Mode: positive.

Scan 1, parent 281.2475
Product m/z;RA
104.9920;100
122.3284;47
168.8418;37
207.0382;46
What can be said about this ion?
Ion formula probably C18H33O2+. This ion alone may not settle the call. Much of the strong signal is not assigned to this ion. The spectrum may be mixed. RT 208 s. CE 30.

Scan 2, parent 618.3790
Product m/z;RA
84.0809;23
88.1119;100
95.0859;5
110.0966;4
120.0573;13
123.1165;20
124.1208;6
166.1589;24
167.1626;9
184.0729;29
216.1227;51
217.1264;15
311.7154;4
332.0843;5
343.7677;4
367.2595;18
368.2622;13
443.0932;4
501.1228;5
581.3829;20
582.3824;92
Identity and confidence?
Fragments with one fitting formula: 166.1589 C11H20N+, 123.1165 C9H15+, 88.1119 C5H14N+, 84.0809 C5H10N+. No confident formula. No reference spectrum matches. The spectrum may be mixed. RT 209 s. CE 30.

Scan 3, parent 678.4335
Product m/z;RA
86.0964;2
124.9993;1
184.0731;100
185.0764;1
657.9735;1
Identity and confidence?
Tentative formulas, best first: C34H65NO10P+ (score 0.82, explains 85%). The first would be C34H64NO10P as [M+H]+. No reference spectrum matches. RT 208 s. CE 30.

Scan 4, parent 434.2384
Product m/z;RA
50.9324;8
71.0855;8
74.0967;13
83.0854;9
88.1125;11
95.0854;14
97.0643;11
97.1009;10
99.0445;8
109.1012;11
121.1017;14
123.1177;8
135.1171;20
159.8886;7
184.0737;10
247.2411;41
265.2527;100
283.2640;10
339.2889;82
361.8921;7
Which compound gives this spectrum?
Fragments with one fitting formula: 109.1012 C8H13+, 97.1009 C7H13+, 97.0643 C6H9O+, 95.0854 C7H11+, 83.0854 C6H11+, 74.0967 C4H12N+, 71.0855 C5H11+. No confident formula. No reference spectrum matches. The spectrum may be mixed. RT 209 s. CE 30.

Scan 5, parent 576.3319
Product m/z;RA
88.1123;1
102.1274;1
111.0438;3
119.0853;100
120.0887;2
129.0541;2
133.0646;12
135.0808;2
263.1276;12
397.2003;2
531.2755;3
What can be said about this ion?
Tentative formulas, best first: C35H46NO6+ (score 0.79, explains 84%). Under C35H46NO6+: assigned ions: 263.1276 C15H19O4+, 133.0646 C9H9O+, 119.0853 C9H11+. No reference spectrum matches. RT 210 s. CE 30.

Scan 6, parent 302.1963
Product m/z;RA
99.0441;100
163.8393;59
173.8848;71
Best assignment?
Ion formula C15H28NO5+; adduct and structure open. This scan alone may not settle the call. Much of the strong signal is not assigned to this ion. RT 210 s. CE 30.

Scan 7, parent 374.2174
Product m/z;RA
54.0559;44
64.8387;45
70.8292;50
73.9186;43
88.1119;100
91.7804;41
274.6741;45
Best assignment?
Ion formula probably C18H32NO7+. This scan alone may not settle the call. Much of the strong signal is not assigned to this ion. The spectrum may be mixed. RT 209 s. CE 30.

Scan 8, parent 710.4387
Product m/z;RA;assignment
86.0967;3;
120.8770;1;
184.0731;100;C5H15NO4P+
185.0771;2;
710.4401;4;C38H65NO9P+ (precursor)
Identity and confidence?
A weak lead: PS O-32:6, C38H64NO9P, [M+H]+. This scan alone may not settle the call. Estimated probability 0.67. RT 210 s. CE 30.

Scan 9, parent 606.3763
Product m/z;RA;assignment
86.0961;3;
124.9995;1;
184.0731;100;C5H15NO4P+
185.0769;2;
606.3726;6;C30H57NO9P+ (precursor)
Annotation?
A weak lead: PC 22:2;O, C30H56NO9P, [M+H]+. Estimated probability 0.56. RT 210 s. CE 30.

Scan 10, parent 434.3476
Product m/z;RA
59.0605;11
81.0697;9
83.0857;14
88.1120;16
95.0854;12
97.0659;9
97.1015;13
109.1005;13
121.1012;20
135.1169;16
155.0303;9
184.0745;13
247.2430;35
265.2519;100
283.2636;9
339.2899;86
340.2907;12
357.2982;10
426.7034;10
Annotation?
Ion C23H48NO6+, likely [M+NH4]+ of C23H44O6; structure open. RT 210 s. CE 30.

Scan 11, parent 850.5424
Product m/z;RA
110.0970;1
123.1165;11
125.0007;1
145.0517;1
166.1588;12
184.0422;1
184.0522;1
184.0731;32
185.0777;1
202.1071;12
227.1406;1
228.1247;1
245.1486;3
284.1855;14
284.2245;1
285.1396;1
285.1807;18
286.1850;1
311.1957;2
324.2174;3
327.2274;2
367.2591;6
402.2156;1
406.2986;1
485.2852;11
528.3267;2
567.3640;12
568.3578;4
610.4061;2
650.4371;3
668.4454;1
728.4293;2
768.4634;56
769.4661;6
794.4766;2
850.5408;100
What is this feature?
Fragments with one fitting formula: 166.1588 C11H20N+, 123.1165 C9H15+. No confident formula. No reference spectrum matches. RT 210 s. CE 30.

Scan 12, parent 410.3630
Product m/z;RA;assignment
59.0603;37;
88.1119;30;C5H14N+
114.1068;31;
123.0810;31;C8H11O+
127.1121;100;C8H15O+
133.0650;29;C9H9O+
138.9746;31;
242.2451;29;
267.2315;26;C17H31O2+
388.7993;28;
Annotation?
Ion formula probably C25H48NO3+. This scan alone may not settle the call. Estimated probability 0.73. The spectrum may be mixed. RT 209 s. CE 30.

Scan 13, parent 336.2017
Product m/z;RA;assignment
89.0597;73;C4H9O2+
97.0646;85;C6H9O+
101.0596;74;C5H9O2+
113.0594;56;C6H9O2+
115.0752;100;C6H11O2+
123.0803;88;C8H11O+
137.1327;50;C10H17+
151.0963;68;C6H15O4+
319.3048;74;
Best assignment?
Ion C15H30NO7+, likely [M+NH4]+ of C15H26O7; structure open. This scan alone may not settle the call. Estimated probability 0.70. RT 209 s. CE 30.

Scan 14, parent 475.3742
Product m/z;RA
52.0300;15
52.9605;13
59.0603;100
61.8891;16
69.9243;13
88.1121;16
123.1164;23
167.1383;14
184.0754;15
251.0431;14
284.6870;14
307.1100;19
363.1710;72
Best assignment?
Ion formula probably C25H51N2O6+. This ion alone may not settle the call. The spectrum may be mixed. RT 210 s. CE 30.

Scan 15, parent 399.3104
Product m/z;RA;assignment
55.0540;5;C4H7+
57.0335;7;C3H5O+
57.0699;12;C4H9+
67.0543;9;C5H7+
69.0699;20;C5H9+
71.0854;8;C5H11+
81.0696;25;C6H9+
83.0855;26;C6H11+
85.1011;5;C6H13+
88.1120;6;
93.0701;8;C7H9+
95.0853;37;C7H11+
97.0649;6;C6H9O+
97.1008;30;C7H13+
107.0859;9;C8H11+
109.1011;22;C8H13+
111.0806;10;C7H11O+
111.1170;19;C8H15+
117.0544;49;C5H9O3+
121.1012;23;C9H13+
123.1169;15;C9H15+
125.0958;6;C8H13O+
135.1167;31;C10H15+
137.1327;5;C10H17+
139.1128;4;
143.8160;4;
149.1328;17;C11H17+
151.1490;6;
163.1478;6;C12H19+
165.1640;6;C12H21+
167.1445;4;
247.2419;28;C18H31+
265.2523;70;C18H33O+
339.2890;100;C21H39O3+
381.2980;8;
399.3087;46;C23H43O5+ (precursor)
Best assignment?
Ion formula probably C23H43O5+. RT 208 s. CE 30.

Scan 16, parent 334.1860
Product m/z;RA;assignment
55.0543;24;C4H7+
57.0698;53;C4H9+
69.0697;40;C5H9+
71.0855;40;C5H11+
85.1010;46;C6H13+
97.0648;100;C6H9O+
99.0435;30;C5H7O2+
101.0598;63;C5H9O2+
113.0599;64;C6H9O2+
115.0750;51;C6H11O2+
120.0470;25;
123.1159;23;C9H15+
131.0708;27;C6H11O3+
149.0596;25;C9H9O2+
149.1936;23;
169.0861;43;C9H13O3+
252.2105;20;
Identity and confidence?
Ion formula C15H28NO7+; adduct and structure open. This scan alone may not settle the call. Estimated probability 0.93. RT 208 s. CE 30.

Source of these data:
Mass spectrometer: Thermo Orbitrap ID-X Tribrid
Run type: pooled QC
Method: positive mode lipidomics, C18
Run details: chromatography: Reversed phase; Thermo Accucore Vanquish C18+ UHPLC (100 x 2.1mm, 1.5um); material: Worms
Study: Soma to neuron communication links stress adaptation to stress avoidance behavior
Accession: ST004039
